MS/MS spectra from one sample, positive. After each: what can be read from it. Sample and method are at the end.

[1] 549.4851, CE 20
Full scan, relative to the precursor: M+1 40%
107.085 1 C8H11+
109.101 7 C8H13+
110.107 1
111.116 12 C8H15+
113.129 1
123.117 2 C9H15+
124.116 1
125.127 3
125.136 1
135.121 1
137.129 3
151.151 1
175.102 1
211.133 1 C12H19O3+
211.155 1
221.229 1
237.222 1 C16H29O+
239.233 6
239.242 2
241.234 1
286.254 1
549.484 100 C35H65O4+ precursor
Identity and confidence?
Tentative composition C35H65O4+. Eluted at 3.9 min.
Ranked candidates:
- Cohibin B, CCCCCCCCCCCCCCC=CCCC(O)C(O)CCCCCCCCCCC1=CC(C)OC1=O as [M+H]+ (7%)
- Cohibin A, CCCCCCCCCCCCC=CCCC(O)C(O)CCCCCCCCCCCCC1=CC(C)OC1=O as [M+H]+ (7%)
- longanin, CCCCCCCCCCCCCCC(O)CCCCCCCC(O)CCCCCC(O)CC1=CC(C)OC1=O as [M+H-H2O]+ (3%)
- not listed (83%)

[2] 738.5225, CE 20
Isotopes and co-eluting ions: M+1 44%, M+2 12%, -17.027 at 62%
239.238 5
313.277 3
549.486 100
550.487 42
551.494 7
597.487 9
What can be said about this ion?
Formula candidates: C38H77NO10P+ (100% of fragment height). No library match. Eluted at 3.9 min.

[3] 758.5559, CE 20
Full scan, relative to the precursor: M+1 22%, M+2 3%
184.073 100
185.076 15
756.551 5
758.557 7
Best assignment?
Likely the lipid PC 34:3 (C42H78NO8P, [M+H]+). The selected precursor is its M+2 isotope peak. Eluted at 3.9 min.

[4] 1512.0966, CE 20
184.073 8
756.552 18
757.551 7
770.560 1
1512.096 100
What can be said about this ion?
Ion formula C84H157N2O16P2+; adduct and structure open. This ion alone may not settle the call. Eluted at 3.9 min.

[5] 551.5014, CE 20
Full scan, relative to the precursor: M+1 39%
109.103 16 C8H13+
110.843 1
111.118 2 C8H15+
112.119 1
113.094 1
123.116 9 C9H15+
125.135 1
137.130 3
147.125 1
151.150 2
157.966 1
165.161 2
165.170 1
221.224 3
223.168 1 C14H23O2+
239.237 13 C16H31O+
239.251 3
247.144 3
254.083 2
348.348 1
536.220 1
551.503 100 C35H67O4+ precursor
What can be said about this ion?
Tentative composition C35H67O4+. Eluted at 3.9 min.

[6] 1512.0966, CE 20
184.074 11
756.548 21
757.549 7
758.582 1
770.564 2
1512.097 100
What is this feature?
Ion formula C84H157N2O16P2+; adduct and structure open. This ion alone may not settle the call. Eluted at 4.0 min.

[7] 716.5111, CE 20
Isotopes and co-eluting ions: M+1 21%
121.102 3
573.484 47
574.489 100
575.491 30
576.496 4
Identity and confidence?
Tentative composition C39H73NO8P+. Likely class: Glycerophospholipids. The selected precursor is its M+2 isotope peak. Eluted at 4.0 min.

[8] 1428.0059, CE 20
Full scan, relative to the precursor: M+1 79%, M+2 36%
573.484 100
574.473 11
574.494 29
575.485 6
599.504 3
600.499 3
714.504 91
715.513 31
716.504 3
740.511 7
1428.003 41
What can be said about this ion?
Ion formula C78H145N2O16P2+; adduct and structure open. This ion alone may not settle the call. Some main peaks are unassigned, so the spectrum may be mixed. Eluted at 4.0 min.

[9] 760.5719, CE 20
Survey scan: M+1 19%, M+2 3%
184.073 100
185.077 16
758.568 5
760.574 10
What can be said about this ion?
Likely the lipid PC 34:2 (C42H80NO8P, [M+H]+). The selected precursor is its M+2 isotope peak. Eluted at 4.2 min.

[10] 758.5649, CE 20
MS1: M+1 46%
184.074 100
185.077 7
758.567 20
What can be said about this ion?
A weak lead: PC 34:2, C42H80NO8P, [M+H]+. Eluted at 4.2 min.

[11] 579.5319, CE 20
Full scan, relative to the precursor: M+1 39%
109.100 23 C8H13+
110.107 1
111.113 2
111.118 3 C8H15+
112.126 2
123.116 9 C9H15+
124.120 1
133.098 1
137.134 4 C10H17+
138.149 2
139.149 1 C10H19+
165.168 1
179.175 1
194.199 1
239.229 5
239.246 2
240.257 1
249.245 1
265.254 1
267.266 3 C18H35O+
268.275 1
579.536 100 C37H71O4+ precursor
Identity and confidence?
C37H71O4+; most likely C37H72O5 as [M+H-H2O]+. No structure assigned. Likely class: Glycerolipids. Eluted at 4.3 min.

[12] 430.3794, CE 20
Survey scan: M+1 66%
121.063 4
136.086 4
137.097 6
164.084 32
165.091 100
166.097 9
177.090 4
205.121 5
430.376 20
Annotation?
Tentative composition C29H49O2+. The selected precursor is its M+1 isotope peak. Eluted at 4.3 min.

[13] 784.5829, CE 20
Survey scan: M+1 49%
184.073 100 C5H15NO4P+
185.076 6
784.582 24 C44H83NO8P+ precursor
Annotation?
C44H83NO8P+; most likely C44H82NO8P as [M+H]+. No structure assigned. Likely class: Glycerophospholipids. Eluted at 4.3 min.

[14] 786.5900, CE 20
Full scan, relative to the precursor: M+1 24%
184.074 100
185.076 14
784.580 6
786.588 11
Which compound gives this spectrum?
Ion formula C44H85NO8P+; adduct and structure open. Likely class: Glycerophospholipids. This scan alone may not settle the call. Eluted at 4.4 min.

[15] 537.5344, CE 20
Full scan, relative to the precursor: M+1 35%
281.296 25 C18H37N2+
282.278 100 C18H36NO+
282.298 11
283.273 6 C17H35N2O+
283.288 8
299.300 6
301.814 7
537.539 4 C34H69N2O2+ precursor
What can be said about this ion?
Tentatively N-[2-(hexadecanoylamino)ethyl]hexadecanamide, CCCCCCCCCCCCCCCC(=O)NCCNC(=O)CCCCCCCCCCCCCCC or a related isomer (C34H68N2O2, [M+H]+). Likely class: Fatty Acyls. Eluted at 4.7 min.
Ranked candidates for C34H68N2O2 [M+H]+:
- N-[2-(hexadecanoylamino)ethyl]hexadecanamide, CCCCCCCCCCCCCCCC(=O)NCCNC(=O)CCCCCCCCCCCCCCC (67%)
- N-[1-(hexadecanoylamino)ethyl]hexadecanamide, CCCCCCCCCCCCCCCC(=O)NC(C)NC(=O)CCCCCCCCCCCCCCC (4%)
- not listed (29%)

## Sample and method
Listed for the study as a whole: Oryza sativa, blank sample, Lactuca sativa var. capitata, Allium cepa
Acquired on: Waters Xevo G2 Q-Tof
Sample: organism: Cucurbita pepo var. melopepo; growth med: soil (promix and vermiculite); cultivar: Aurum; tissue: leaf, stem
Study: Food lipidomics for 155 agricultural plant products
